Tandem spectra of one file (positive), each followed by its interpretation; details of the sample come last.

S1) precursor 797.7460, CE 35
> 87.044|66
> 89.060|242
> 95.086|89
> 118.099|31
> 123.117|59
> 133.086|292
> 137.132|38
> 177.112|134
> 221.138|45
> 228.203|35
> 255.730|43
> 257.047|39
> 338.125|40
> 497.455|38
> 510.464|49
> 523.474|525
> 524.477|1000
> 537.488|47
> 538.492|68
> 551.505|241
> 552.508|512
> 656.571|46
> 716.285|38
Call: Best ion formula, uncertain: C49H98NO6+. What was isolated is the M+1 isotope of that ion. The spectrum may be mixed. Eluted at 12.4 min.

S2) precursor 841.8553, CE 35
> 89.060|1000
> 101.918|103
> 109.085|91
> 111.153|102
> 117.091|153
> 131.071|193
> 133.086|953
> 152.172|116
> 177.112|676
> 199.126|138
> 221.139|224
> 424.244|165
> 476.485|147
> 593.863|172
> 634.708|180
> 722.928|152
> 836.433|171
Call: Low-mass fragments fit 131.071 C6H11O3+, 117.091 C6H13O2+, 89.060 C4H9O2+. Eluted at 12.4 min.

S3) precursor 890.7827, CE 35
> 93.070|150 = C7H9+
> 95.086|265 = C7H11+
> 97.101|106 = C7H13+
> 107.086|100 = C8H11+
> 109.101|148 = C8H13+
> 121.101|135 = C9H13+
> 135.117|231 = C10H15+
> 147.117|86 = C11H15+
> 149.133|142 = C11H17+
> 243.211|131 = C18H27+
> 261.222|510 = C18H29O+
> 265.253|93 = C18H33O+
> 277.218|93
> 279.234|94
> 339.290|125 = C21H39O3+
> 499.453|88 = C34H59O2+
> 549.490|126 = C35H65O4+
> 573.489|993 = C37H65O4+
> 575.505|558 = C37H67O4+
> 577.520|1000 = C37H69O4+
> 589.484|125 = C37H65O5+
> 591.499|528 = C37H67O5+
> 599.505|710
> 601.519|295 = C39H69O4+
> 603.535|187 = C39H71O4+
> 617.515|750 = C39H69O5+
> 837.733|195 = C55H97O5+ (2 H2O + NH3 lost)
> 855.744|721 = C55H99O6+ (H2O + NH3 lost)
Call: Ion C55H104NO7+, likely [M+NH4]+ of C55H100O7; structure open. Likely class: Glycerolipids. Estimated probability 0.94. Eluted at 12.3 min.

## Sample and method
Source: Homo sapiens
Mass spectrometer: Obitrap ID-X Tribrid
Study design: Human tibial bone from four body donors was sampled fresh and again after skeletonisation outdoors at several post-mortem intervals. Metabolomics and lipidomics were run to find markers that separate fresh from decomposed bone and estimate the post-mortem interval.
Material: tibial bone
Decomposition stage: Fresh
Method: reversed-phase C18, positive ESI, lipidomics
Time: 2-10 days (fresh, pre-placement)
Clinical group: deceased body donor
Project: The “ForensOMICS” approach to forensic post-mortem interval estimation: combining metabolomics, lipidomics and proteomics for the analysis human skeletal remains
